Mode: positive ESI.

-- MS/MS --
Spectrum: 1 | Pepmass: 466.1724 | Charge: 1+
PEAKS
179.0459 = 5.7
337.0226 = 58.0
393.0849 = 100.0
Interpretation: No formula scored well. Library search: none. RT 186 s.

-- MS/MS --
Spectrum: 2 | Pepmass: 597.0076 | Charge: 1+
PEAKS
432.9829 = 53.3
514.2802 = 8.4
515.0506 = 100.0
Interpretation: Likely salt cluster ion: C14H21O14Na8+. This scan alone may not settle the call. (p = 0.92). RT 199 s.

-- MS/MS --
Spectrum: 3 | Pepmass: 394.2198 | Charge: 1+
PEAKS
135.0801 = 12.5 [C9H11O+]
163.0142 = 3.0
209.1166 = 100.0 [C12H17O3+ from *C(C)(C)c1ccc(OCC(O)CO)cc1]
240.0502 = 3.2
337.0226 = 30.7
338.0260 = 80.8
Interpretation: Likely Bisphenol A bis(2,3-dihydroxypropyl) ether, CC(C)(c1ccc(OCC(O)CO)cc1)c1ccc(OCC(O)CO)cc1 (C21H28O6, [M+NH4]+). (p = 0.73). RT 191 s.
Chance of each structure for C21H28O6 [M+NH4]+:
- Bisphenol A bis(2,3-dihydroxypropyl) ether, CC(C)(c1ccc(OCC(O)CO)cc1)c1ccc(OCC(O)CO)cc1 (73%)
- something else (27%)

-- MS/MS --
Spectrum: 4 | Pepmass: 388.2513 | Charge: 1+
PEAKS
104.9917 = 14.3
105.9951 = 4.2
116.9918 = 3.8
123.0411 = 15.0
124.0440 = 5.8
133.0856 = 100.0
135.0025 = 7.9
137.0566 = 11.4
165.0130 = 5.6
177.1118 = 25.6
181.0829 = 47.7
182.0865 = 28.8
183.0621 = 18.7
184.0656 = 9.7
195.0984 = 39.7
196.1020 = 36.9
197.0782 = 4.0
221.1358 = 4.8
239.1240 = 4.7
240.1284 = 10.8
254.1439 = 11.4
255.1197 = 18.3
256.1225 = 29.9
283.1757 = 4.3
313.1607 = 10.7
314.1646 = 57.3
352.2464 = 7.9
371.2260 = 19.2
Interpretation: Composition C16H38NO9+; not identified further. This scan alone may not settle the call. RT 193 s.

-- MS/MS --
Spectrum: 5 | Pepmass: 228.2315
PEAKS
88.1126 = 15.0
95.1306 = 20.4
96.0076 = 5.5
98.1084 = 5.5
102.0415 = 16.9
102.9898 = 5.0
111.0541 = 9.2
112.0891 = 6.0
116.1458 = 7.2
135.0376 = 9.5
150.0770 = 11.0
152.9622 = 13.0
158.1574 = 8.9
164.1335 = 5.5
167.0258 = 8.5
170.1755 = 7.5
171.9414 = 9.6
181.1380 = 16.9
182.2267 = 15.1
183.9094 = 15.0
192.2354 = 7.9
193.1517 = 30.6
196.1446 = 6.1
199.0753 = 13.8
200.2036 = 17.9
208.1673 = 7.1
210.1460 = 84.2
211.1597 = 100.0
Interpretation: Precursor loses CH2O2 to 182.2267. No formula scored well. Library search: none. RT 214 s.

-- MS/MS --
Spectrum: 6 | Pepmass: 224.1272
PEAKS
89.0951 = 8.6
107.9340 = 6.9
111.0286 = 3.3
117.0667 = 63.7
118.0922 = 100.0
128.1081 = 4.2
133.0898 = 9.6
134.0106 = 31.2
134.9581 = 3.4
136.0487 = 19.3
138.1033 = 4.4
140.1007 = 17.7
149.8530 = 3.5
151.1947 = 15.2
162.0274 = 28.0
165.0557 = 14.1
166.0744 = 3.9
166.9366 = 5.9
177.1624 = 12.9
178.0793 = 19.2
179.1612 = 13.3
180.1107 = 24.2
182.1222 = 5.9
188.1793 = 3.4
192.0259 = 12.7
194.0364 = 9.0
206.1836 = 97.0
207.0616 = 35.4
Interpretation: Ion formula probably C12H18NO3+. This scan alone may not settle the call. Some main peaks are unassigned, so the spectrum may be mixed. RT 224 s.

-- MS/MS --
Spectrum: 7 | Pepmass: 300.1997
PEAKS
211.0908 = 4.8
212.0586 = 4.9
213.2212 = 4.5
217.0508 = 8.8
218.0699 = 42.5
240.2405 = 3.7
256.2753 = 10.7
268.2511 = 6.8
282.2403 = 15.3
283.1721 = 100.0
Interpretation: Composition C12H30NO7+; not identified further. This scan alone may not settle the call. RT 196 s.

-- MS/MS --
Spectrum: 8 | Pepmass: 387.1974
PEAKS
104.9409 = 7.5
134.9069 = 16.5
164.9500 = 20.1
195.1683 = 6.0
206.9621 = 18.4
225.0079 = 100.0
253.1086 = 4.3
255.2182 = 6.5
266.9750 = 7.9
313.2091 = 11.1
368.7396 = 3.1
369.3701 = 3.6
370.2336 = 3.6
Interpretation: Ion formula probably C17H32NaO8+. This scan alone may not settle the call. Some main peaks are unassigned, so the spectrum may be mixed. RT 206 s.

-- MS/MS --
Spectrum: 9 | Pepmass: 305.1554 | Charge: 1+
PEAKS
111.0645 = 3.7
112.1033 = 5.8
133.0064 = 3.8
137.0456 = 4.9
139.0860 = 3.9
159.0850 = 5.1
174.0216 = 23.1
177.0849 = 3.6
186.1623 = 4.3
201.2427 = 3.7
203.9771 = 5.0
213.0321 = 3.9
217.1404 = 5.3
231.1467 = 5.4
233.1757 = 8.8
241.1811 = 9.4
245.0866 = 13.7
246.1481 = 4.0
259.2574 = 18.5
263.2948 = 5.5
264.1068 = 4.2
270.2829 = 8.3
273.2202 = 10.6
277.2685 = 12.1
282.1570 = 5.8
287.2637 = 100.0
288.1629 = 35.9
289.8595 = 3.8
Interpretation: Composition C12H26NaO7+; not identified further. Another ion of the same compound would help confirm this. Some main peaks are unassigned, so the spectrum may be mixed. RT 235 s.

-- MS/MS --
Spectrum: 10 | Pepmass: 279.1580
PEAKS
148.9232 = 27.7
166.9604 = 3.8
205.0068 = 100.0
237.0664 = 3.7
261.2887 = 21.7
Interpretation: Ion formula probably C16H23O4+. This scan alone may not settle the call. Some main peaks are unassigned, so the spectrum may be mixed. RT 218 s.

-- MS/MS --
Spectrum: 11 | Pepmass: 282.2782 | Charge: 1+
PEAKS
95.0851 = 7.2 [C7H11+]
97.0643 = 3.9 [C6H9O+]
97.1007 = 13.3 [C7H13+]
100.0752 = 5.7 [C5H10NO+]
109.1008 = 7.3 [C8H13+]
111.0802 = 4.6 [C7H11O+]
111.1165 = 9.7 [C8H15+]
114.0910 = 9.2 [C6H12NO+]
121.1009 = 6.5 [C9H13+]
123.1166 = 5.0 [C9H15+]
125.0957 = 4.2 [C8H13O+]
128.1068 = 8.4 [C7H14NO+]
135.1165 = 10.6 [C10H15+]
139.1116 = 3.9 [C9H15O+]
142.1224 = 6.5 [C8H16NO+]
149.1322 = 9.3 [C11H17+]
150.0771 = 12.6
153.1271 = 3.8 [C10H17O+]
156.1382 = 4.7 [C9H18NO+]
163.1479 = 7.0
170.1535 = 4.5 [C10H20NO+]
177.1635 = 4.6
184.1694 = 3.9 [C11H22NO+ loss of C7H14]
191.1790 = 4.4
212.2006 = 4.1 [C13H26NO+ loss of C5H10]
247.2414 = 34.8 [C18H31+ loss of H2O + NH3]
265.2521 = 32.3 [C18H33O+ loss of NH3]
282.2784 = 100.0 [precursor]
Interpretation: A weak lead: FA 18:1 amide, C18H35NO, [M+H]+. (p = 0.61). RT 210 s.

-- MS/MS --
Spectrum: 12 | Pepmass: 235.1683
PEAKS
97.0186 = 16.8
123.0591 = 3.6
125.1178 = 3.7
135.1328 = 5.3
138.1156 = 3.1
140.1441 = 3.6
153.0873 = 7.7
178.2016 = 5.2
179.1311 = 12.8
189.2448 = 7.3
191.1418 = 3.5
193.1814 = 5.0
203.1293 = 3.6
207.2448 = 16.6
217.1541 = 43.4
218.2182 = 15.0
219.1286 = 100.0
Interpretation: Ion formula probably C15H23O2+. This scan alone may not settle the call. Some main peaks are unassigned, so the spectrum may be mixed. RT 227 s.

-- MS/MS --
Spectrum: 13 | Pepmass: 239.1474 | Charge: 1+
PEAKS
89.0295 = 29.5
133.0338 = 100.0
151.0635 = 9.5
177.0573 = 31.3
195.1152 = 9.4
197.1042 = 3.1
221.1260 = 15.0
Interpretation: Composition C10H23O6+; not identified further. This scan alone may not settle the call. Some main peaks are unassigned, so the spectrum may be mixed. RT 184 s.

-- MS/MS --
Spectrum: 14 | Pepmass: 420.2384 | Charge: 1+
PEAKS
108.9949 = 9.7 [C2H5O3S+]
121.0644 = 55.7 [C8H9O+]
153.0212 = 80.0 [C4H9O4S+]
165.0905 = 13.6 [C10H13O2+]
197.0473 = 29.8 [C6H13O5S+]
238.0833 = 4.1
291.0888 = 100.0 [C12H19O6S+]
Interpretation: Tentatively entsufon, CC(C)(C)CC(C)(C)c1ccc(OCCOCCOCCS(=O)(=O)O)cc1 or a related isomer (C20H34O6S, [M+NH4]+). (p = 0.53). RT 184 s.
Chance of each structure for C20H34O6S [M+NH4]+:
- entsufon, CC(C)(C)CC(C)(C)c1ccc(OCCOCCOCCS(=O)(=O)O)cc1 (49%)
- something else (51%)

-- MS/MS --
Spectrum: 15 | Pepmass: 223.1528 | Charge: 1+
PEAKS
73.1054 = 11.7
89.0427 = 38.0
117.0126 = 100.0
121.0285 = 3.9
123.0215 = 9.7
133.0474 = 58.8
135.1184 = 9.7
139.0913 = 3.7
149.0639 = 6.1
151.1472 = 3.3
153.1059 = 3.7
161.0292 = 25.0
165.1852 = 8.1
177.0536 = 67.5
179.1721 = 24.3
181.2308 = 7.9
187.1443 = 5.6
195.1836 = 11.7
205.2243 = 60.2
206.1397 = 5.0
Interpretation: Composition C10H23O5+; not identified further. This scan alone may not settle the call. Some main peaks are unassigned, so the spectrum may be mixed. RT 240 s.

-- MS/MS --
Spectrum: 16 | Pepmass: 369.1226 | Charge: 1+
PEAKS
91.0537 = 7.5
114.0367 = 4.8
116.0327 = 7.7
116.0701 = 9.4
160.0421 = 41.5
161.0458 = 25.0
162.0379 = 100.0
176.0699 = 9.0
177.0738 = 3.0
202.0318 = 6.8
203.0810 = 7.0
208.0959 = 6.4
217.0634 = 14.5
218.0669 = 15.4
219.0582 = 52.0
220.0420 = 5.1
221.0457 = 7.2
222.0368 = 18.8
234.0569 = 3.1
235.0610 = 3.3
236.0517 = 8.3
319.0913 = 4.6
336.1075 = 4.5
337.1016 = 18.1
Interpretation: Fragments with one fitting formula: 116.0701 C5H10NO2+, 91.0537 C7H7+. No formula scored well. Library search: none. RT 180 s.

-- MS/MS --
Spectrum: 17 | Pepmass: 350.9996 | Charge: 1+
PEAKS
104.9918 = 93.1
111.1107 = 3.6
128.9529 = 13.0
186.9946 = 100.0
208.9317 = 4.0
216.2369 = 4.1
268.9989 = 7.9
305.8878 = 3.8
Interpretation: Likely salt cluster ion: C8H12O8Na5+. (p = 0.97). RT 199 s.

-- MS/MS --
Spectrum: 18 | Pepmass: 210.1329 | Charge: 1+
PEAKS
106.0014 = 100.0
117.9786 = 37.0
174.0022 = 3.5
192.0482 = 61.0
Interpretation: Ion formula probably C8H20NO5+. This scan alone may not settle the call. Some main peaks are unassigned, so the spectrum may be mixed. RT 202 s.

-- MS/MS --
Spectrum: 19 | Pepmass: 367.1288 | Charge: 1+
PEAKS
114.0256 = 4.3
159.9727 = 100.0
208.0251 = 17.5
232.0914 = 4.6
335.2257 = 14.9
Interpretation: Composition C17H23N2O5S+; not identified further. This scan alone may not settle the call. Some main peaks are unassigned, so the spectrum may be mixed. RT 216 s.

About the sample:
Species: Homo sapiens
MS platform: LTQ Orbitrap Velos
Study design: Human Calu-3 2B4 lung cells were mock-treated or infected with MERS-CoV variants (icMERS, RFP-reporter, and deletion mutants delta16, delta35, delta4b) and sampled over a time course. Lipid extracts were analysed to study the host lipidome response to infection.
Sample: material: Calu-3 2B4 cells; treatment: mock infection; method: lipidomics, positive mode; time: 24 hours
Study: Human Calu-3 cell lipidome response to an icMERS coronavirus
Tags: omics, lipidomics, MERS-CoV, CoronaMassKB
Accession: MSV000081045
